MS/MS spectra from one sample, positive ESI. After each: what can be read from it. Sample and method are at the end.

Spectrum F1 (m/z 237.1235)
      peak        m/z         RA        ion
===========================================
         1   109.0648       1283   C7H9O+
         2   135.0804       1512  C9H11O+
         3   149.0962       1301 C10H13O+ (C2H4N2O2 lost)
         4   164.0706       1383 C9H10NO2+ (C3H7NO lost)
         5   173.0959       1028
         6   177.0901       1483 C11H13O2+ (CH4N2O lost)
         7   191.1059       1803
         8   205.0973      10000 C11H13N2O2+ (CH4O lost)
         9   219.0993       1442
        10   219.1351       1045
Result: C12H17N2O3+; most likely C12H16N2O3 as [M+H]+. No structure assigned. Elutes at 4.7 min.

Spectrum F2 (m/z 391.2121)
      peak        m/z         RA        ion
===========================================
         1    93.0700       1749    C7H9+
         2    95.0492      10000   C6H7O+
         3   109.0649       3374   C7H9O+
         4   109.1012       3092   C8H13+
         5   121.0648       4922   C8H9O+
         6   149.0234       6441  C8H5O3+
         7   149.0597       1984  C9H9O2+
         8   151.0753       3458 C9H11O2+
         9   181.0859       1766 C10H13O3+
        10   373.1311       1668
Result: C22H31O6+; most likely C22H30O6 as [M+H]+. No structure assigned. Elutes at 4.7 min.

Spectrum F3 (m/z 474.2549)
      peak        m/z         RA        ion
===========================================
         1    86.0966       1329
         2    87.0442       1173  C4H7O2+
         3    89.0598       1631  C4H9O2+
         4   103.0390       5249  C4H7O3+
         5   103.0753        785 C5H11O2+
         6   117.0546      10000  C5H9O3+
         7   161.0810       1262 C7H13O4+
         8   421.1485        687
         9   430.2967        983
        10   456.1693        694
Result: [M+NH4]+ of C19H36O12; a weak lead is COC(=O)COCCOCCOCCOCCOCCOCCOCCOCC(=O)O or something close to it. Likely class: Carboxylic acids and derivatives. Elutes at 4.7 min.
Ranked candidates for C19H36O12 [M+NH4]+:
- 0.21 COC(=O)COCCOCCOCCOCCOCCOCCOCCOCC(=O)O
- 0.79 not listed

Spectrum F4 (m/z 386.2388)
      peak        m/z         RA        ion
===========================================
         1    89.0598      10000  C4H9O2+
         2   103.0754       5763 C5H11O2+
         3   133.0859       4275 C6H13O3+
         4   143.0704       4068 C7H11O3+
         5   206.0810       4022 C11H12NO3+
         6   273.1121       2776
         7   305.1384       3518
         8   333.1332       3608
         9   351.1436       7132
        10   369.1542       2753
Result: Tentative composition C16H36NO9+. A better scan would help confirm this. Elutes at 4.8 min.

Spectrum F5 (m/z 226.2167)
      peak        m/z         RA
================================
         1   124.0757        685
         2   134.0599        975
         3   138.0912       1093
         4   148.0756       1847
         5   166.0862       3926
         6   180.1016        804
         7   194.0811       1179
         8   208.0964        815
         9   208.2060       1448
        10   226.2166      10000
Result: Tentative composition C14H28NO+. A better scan would help confirm this. Elutes at 4.8 min.

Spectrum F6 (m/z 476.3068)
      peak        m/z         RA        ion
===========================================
         1    87.0442      10000  C4H7O2+
         2    88.0475        519
         3    89.0598       1891 C4H9O2+ (piece *CCOCCO)
         4    95.0491        619   C6H7O+
         5   113.0597       1171  C6H9O2+
         6   131.0703       1304 C6H11O3+
         7   133.0859       1081 C6H13O3+ (piece *CCOCCOCCO)
         8   175.0967        486 C8H15O4+
         9   219.1223        545 C10H19O5+
        10   395.2262        387
Result: [M+NH4]+ of C20H42O11, probably decaethylene glycol, OCCOCCOCCOCCOCCOCCOCCOCCOCCOCCO. Likely class: Organooxygen compounds. Elutes at 4.8 min.
Ranked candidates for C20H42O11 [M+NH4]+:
- 0.72 decaethylene glycol, OCCOCCOCCOCCOCCOCCOCCOCCOCCOCCO
- 0.03 COC(COCCOCCOCCOCCOCCOCCOCCOCCO)OC
- 0.25 not listed

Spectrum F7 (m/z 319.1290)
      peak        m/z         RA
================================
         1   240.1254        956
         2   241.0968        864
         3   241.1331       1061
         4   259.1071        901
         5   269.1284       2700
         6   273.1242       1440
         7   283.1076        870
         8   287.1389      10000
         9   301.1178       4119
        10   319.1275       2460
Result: Tentative composition C16H19N2O5+. Elutes at 4.8 min.

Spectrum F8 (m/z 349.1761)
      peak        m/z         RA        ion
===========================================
         1   247.0866       1543 C16H11N2O+
         2   257.1290       3401 C15H17N2O2+ (C3H8O3 lost)
         3   258.1125        952 C15H16NO3+ (C3H9NO2 lost)
         4   275.1390       8125 C15H19N2O3+ (C3H6O2 lost)
         5   276.1230        983 C15H18NO4+ (C3H7NO lost)
         6   290.0923       3972
         7   303.0758        647
         8   317.1495      10000 C17H21N2O4+ (CH4O lost)
         9   331.1614        815
        10   349.1750       5742 precursor
Result: Tentative composition C18H25N2O5+. Elutes at 4.8 min.

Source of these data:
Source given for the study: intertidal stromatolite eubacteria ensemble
Acquired on: Q Exactive
Study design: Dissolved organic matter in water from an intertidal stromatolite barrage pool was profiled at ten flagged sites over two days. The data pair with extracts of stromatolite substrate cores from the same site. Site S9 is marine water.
Sample metadata: method: C18 reverse phase, positive ESI, Q Exactive; site: S10; setting: stromatolite barrage pool; material: pool water (dissolved organic matter)
Study: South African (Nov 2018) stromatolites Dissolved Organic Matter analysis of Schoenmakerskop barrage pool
